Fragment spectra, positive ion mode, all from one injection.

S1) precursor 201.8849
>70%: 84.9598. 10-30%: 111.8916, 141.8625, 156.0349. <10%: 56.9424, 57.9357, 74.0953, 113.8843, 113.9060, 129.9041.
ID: Reads as inorganic or metal-containing ion.

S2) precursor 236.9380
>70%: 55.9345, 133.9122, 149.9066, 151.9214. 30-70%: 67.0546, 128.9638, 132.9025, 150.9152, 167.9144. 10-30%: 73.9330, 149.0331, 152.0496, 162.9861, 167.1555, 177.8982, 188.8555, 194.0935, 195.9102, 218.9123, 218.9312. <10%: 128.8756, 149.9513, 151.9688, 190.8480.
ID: Reads as inorganic or metal-containing ion.

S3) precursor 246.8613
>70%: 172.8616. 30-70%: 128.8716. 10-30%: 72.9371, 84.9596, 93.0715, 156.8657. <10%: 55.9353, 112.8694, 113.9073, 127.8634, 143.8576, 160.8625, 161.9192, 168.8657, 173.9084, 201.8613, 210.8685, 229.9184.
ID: Reads as inorganic or metal-containing ion.

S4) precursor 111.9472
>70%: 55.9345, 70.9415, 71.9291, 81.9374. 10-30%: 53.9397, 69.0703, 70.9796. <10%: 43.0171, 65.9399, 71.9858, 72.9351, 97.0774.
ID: Reads as inorganic or metal-containing ion.

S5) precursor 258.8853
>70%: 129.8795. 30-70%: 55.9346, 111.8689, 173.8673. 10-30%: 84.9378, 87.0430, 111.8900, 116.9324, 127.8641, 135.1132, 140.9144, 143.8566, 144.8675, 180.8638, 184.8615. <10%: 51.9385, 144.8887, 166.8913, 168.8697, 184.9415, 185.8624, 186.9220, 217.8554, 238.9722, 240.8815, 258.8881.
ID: Reads as inorganic or metal-containing ion.

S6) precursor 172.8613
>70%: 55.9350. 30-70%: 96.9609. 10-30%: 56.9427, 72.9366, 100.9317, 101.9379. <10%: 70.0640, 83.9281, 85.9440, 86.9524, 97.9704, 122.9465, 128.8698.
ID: Reads as inorganic or metal-containing ion.

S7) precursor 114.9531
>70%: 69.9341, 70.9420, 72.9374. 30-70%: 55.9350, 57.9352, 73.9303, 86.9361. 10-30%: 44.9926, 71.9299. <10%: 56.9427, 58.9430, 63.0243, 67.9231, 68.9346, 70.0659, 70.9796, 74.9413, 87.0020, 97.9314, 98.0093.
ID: Reads as inorganic or metal-containing ion.

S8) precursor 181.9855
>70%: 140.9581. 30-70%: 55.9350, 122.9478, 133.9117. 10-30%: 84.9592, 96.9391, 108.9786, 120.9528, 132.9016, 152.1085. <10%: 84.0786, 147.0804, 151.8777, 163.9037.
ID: Reads as inorganic or metal-containing ion.

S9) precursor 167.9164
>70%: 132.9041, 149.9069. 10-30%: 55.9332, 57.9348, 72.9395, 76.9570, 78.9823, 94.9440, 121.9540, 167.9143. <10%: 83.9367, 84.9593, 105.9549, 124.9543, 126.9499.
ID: Reads as inorganic or metal-containing ion.

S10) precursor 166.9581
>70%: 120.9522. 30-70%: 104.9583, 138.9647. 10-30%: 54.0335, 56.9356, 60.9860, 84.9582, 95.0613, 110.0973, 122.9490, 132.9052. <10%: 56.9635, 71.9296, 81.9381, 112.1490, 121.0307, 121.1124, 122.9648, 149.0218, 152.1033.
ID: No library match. No confident formula. Neutral losses: CH2O2 to 120.9522.

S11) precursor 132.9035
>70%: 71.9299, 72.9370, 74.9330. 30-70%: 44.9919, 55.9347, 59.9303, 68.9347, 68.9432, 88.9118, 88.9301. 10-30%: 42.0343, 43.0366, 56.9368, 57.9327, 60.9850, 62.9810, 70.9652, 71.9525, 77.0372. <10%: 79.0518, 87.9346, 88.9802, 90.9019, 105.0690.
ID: Reads as inorganic or metal-containing ion.

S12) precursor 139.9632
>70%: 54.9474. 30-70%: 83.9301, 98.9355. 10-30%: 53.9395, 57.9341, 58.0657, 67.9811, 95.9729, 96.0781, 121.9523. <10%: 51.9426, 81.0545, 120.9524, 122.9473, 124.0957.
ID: Reads as inorganic or metal-containing ion.

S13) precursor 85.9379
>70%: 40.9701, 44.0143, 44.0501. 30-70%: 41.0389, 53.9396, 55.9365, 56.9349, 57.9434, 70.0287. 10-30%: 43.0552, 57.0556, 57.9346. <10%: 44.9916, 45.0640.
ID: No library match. No confident formula. Neutral losses: CO to 57.9434.

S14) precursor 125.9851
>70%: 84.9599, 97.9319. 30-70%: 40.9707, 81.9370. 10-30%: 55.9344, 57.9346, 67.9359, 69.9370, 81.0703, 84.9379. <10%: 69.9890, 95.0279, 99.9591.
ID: Reads as inorganic or metal-containing ion. A better scan would help confirm this.

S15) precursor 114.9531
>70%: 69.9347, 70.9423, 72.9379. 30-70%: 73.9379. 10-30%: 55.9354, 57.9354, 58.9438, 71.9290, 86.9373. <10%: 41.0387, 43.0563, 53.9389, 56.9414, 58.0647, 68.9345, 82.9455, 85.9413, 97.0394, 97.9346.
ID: Reads as inorganic or metal-containing ion.

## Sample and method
Organism: Homo sapiens
MS platform: 6545 Q-TOF LC/MS
Study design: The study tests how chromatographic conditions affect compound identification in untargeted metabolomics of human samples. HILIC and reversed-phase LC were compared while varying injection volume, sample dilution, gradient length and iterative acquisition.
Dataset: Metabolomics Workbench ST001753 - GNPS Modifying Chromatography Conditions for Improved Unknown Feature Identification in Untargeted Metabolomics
